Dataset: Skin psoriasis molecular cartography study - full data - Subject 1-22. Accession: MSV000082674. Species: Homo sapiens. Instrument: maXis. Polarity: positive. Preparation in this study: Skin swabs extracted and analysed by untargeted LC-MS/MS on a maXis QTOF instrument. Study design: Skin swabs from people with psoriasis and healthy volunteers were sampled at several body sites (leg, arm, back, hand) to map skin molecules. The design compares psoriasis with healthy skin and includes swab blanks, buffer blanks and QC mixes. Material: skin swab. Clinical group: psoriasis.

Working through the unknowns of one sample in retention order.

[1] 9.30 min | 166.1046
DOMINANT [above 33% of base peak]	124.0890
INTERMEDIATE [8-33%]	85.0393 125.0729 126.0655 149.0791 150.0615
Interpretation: Precursor loses NH3 to 149.0791. No formula scored well. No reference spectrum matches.

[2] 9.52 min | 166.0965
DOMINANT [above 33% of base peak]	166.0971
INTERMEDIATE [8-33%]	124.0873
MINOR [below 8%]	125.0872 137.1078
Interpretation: Ion C8H12N3O+, likely [M+H]+ of C8H11N3O; structure open. This scan alone may not settle the call.

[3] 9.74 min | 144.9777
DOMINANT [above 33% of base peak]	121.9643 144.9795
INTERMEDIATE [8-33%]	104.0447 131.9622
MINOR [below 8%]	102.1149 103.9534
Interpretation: Reads as inorganic or metal-containing ion. This scan alone may not settle the call.

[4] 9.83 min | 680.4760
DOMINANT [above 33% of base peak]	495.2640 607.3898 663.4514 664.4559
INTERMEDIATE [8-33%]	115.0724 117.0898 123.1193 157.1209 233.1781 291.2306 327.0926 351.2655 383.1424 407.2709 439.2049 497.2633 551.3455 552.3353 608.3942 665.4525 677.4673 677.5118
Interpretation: Precursor loses NH3 to 663.4514. [M+NH4]+ of C42H63O4P, probably Tris(2,4-di-tert-butylphenyl)phosphate, CC(C)(C)c1ccc(OP(=O)(Oc2ccc(C(C)(C)C)cc2C(C)(C)C)Oc2ccc(C(C)(C)C)cc2C(C)(C)C)c(C(C)(C)C)c1. This scan alone may not settle the call.
Structure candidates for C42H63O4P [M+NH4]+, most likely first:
  0.75 Tris(2,4-di-tert-butylphenyl)phosphate, CC(C)(C)c1ccc(OP(=O)(Oc2ccc(C(C)(C)C)cc2C(C)(C)C)Oc2ccc(C(C)(C)C)cc2C(C)(C)C)c(C(C)(C)C)c1
  0.25 something else

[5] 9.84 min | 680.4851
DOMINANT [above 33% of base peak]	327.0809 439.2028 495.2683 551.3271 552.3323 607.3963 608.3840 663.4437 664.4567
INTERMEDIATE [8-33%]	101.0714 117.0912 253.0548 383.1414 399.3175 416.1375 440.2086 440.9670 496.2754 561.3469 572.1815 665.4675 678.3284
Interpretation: Fragments: 608.3840 C37H55NO4P+, 551.3271 C34H48O4P+, 495.2683 C30H40O4P+, 439.2028 C26H32O4P+, 383.1414 C22H24O4P+. Tentative composition C42H67NO4P+.

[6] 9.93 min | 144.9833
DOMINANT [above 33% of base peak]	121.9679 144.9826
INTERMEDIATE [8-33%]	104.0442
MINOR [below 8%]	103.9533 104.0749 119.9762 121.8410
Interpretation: Tentative composition C5H2N2NaS+. This scan alone may not settle the call.

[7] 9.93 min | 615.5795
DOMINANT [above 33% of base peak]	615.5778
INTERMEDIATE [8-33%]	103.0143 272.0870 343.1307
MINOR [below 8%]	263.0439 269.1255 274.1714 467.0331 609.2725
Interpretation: Composition C38H76N2NaO2+; not identified further. Another ion of the same compound would help confirm this.

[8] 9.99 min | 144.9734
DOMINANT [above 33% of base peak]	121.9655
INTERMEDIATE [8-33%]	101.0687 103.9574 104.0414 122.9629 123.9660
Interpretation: Reads as inorganic or metal-containing ion.
